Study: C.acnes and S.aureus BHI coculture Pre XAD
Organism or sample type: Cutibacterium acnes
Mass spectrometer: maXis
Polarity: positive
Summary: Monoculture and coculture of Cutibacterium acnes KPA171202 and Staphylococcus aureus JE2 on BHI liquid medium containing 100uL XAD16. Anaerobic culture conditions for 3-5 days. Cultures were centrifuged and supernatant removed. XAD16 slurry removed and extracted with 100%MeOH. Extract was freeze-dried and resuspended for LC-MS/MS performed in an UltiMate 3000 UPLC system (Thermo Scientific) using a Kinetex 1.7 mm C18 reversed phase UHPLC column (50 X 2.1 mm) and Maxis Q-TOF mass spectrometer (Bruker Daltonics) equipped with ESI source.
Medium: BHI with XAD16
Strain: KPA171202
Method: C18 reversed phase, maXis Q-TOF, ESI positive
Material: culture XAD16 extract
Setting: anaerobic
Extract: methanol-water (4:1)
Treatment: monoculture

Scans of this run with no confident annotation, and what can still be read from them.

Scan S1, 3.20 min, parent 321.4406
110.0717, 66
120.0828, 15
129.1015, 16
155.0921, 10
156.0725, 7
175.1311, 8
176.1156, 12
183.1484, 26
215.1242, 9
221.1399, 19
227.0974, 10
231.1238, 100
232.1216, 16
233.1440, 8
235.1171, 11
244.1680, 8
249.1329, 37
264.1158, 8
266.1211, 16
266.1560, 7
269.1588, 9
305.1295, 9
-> Formula: undetermined. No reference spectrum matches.

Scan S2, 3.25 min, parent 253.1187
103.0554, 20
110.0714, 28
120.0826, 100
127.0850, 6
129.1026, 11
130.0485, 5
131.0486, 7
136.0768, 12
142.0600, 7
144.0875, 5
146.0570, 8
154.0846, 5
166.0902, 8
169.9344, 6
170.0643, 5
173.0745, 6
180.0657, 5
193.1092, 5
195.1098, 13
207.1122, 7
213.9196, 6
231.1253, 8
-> The ion is C12H17N2O4+. This scan alone may not settle the call. Some main peaks are unassigned, so the spectrum may be mixed.

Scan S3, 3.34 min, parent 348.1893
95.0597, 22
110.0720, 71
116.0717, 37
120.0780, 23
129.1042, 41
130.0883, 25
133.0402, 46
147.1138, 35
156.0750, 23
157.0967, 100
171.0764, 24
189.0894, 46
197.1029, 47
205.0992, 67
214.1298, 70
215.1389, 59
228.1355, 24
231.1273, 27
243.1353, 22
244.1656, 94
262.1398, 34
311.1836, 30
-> Small ions: 171.0764 C7H11N2O3+. Formula: undetermined. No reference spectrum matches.

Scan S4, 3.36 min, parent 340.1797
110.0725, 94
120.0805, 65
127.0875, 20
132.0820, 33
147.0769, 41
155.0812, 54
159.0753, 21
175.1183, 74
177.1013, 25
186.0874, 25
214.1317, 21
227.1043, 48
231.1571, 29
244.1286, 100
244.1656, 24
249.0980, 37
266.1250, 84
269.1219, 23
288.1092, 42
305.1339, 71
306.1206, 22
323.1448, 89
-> Small ions: 155.0812 C7H11N2O2+, 120.0805 C8H10N+. Formula: undetermined. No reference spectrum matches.

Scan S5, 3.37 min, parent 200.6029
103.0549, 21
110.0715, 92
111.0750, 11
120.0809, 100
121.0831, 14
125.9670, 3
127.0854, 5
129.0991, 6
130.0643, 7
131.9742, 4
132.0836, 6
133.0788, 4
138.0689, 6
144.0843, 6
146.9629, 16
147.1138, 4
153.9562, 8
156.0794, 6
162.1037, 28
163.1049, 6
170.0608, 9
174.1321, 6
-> Formula: undetermined. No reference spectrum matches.

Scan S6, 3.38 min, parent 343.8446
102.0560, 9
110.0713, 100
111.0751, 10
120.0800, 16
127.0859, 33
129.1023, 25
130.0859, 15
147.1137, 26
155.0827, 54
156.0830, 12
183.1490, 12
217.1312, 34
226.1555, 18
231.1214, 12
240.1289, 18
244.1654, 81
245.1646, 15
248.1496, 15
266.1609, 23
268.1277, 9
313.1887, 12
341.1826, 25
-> Small ions: 130.0859 C6H12NO2+, 129.1023 C6H13N2O+, 110.0713 C5H8N3+. Formula: undetermined. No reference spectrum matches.

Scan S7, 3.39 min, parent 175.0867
103.0535, 7 [C8H7+ loss of C2H4N2O]
115.0578, 4
117.0600, 5
118.0653, 17 [C8H8N+ loss of C2H3NO]
119.0701, 2
128.0568, 2
128.1137, 2
130.0649, 100 [C9H8N+ loss of CH3NO]
131.0693, 14
156.0666, 8
157.0734, 19
158.0583, 2
158.0790, 5
167.0049, 2
-> Likely formula C10H10N2O ([M+H]+, ion C10H11N2O+). This scan alone may not settle the call. Confidence 0.92.
Candidates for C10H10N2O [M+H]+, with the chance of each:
- 2-amino-1-(1H-indol-3-yl)ethanone, NCC(=O)c1c[nH]c2ccccc12 (0.31)
- something else (0.69)

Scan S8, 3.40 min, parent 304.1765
98.0602, 7 [C5H8NO+]
120.0808, 8 [C8H10N+]
130.0651, 2
172.1119, 6 [C12H14N+]
175.0858, 10 [C10H11N2O+]
200.1067, 16 [C13H14NO+]
201.1092, 2
216.1482, 2
217.1330, 51 [C13H17N2O+ loss of C2H5N3O]
218.1360, 8
244.1426, 3
245.1279, 100 [C14H17N2O2+ loss of CH5N3]
246.1309, 16
287.1493, 6 [C15H19N4O2+ loss of NH3]
304.1761, 19 [C15H22N5O2+ precursor]
-> [M+H]+ of C15H21N5O2; probably N=C(N)NCCCC1NC(=O)C(Cc2ccccc2)NC1=O or a near isomer. Class: Carboxylic acids and derivatives. Confidence 0.75.
Candidates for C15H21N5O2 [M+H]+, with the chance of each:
- N=C(N)NCCCC1NC(=O)C(Cc2ccccc2)NC1=O (0.75)
- something else (0.25)

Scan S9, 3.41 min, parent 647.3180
157.1069, 5
183.1254, 6
200.1552, 6
209.1019, 4 [C8H17O6+]
227.1143, 7 [C9H15N4O3+]
229.1545, 13 [C11H21N2O3+]
244.1411, 24 [C9H18N5O3+]
255.1101, 11 [C11H11N8+]
272.1336, 19 [C9H22NO8+]
327.1739, 5
338.1432, 4
355.1708, 5
435.1966, 5
470.2307, 13
556.2949, 8
566.2936, 17 [C25H40N7O8+ loss of CH7NOS]
567.2943, 7
583.3182, 100 [C25H43N8O8+ loss of CH4OS]
584.3221, 32
585.3264, 4
630.2905, 8 [C26H44N7O9S+ loss of NH3]
647.3146, 61 [C26H47N8O9S+ precursor]
-> Ion formula probably C26H47N8O9S+. Confidence 0.87.

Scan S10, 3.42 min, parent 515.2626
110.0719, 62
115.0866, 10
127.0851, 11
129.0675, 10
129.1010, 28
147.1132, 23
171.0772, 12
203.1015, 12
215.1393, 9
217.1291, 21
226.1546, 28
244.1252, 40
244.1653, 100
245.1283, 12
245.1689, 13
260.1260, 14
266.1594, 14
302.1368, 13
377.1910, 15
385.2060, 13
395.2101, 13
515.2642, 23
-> Small ions: 147.1132 C6H15N2O2+, 115.0866 C5H11N2O+. Formula: undetermined. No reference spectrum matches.

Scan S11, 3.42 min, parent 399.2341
110.0720, 81 [C5H8N3+]
116.0701, 41 [C5H10NO2+]
120.0798, 19 [C8H10N+]
127.0882, 24
129.0652, 22 [C5H9N2O2+]
129.1012, 17
136.0766, 46 [C8H10NO+]
155.0835, 18
158.0917, 53 [C6H12N3O2+]
166.0591, 20
175.1189, 53 [C6H15N4O2+]
177.1022, 18 [C10H13N2O+]
187.1069, 26 [C8H15N2O3+]
197.1286, 100 [C10H17N2O2+]
207.1211, 24
212.1022, 22 [C9H14N3O3+]
235.1184, 27 [C11H15N4O2+]
244.1271, 25 [C8H16N6O3+•]
244.1650, 24 [C11H22N3O3+]
269.1265, 18
303.1479, 29
399.2331, 99 [C17H31N6O5+ precursor]
-> Ion formula probably C17H31N6O5+. Confidence 0.51.

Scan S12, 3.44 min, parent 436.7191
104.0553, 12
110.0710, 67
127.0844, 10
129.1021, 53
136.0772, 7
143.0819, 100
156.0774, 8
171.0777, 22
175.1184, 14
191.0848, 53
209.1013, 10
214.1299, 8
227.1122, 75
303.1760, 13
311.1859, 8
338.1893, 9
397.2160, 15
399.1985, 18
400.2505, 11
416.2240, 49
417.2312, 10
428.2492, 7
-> Small ions: 143.0819 C6H11N2O2+, 129.1021 C6H13N2O+, 110.0710 C5H8N3+. Formula: undetermined. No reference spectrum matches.

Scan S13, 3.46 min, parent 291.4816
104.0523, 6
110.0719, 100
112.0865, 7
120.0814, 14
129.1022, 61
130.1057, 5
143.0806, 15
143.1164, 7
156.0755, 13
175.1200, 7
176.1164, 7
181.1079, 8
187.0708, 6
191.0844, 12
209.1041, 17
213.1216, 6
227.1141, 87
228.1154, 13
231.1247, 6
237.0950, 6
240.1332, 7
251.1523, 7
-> Formula: undetermined. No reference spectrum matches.

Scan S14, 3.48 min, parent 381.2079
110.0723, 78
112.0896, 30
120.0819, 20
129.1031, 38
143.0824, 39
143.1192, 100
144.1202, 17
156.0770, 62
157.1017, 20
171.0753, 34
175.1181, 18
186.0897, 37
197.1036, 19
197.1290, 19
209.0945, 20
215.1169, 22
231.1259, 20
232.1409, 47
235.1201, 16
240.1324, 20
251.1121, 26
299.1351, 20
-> Small ions: 157.1017 C12H13+, 156.0770 C6H10N3O2+. Formula: undetermined. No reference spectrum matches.

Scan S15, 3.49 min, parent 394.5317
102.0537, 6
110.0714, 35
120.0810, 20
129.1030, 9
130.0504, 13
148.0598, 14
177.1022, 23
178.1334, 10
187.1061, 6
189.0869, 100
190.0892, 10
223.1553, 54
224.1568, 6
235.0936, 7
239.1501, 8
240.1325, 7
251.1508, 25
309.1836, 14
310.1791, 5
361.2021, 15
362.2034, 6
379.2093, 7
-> Small ions: 130.0504 C5H8NO3+, 120.0810 C8H10N+, 110.0714 C5H8N3+. Formula: undetermined. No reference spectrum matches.
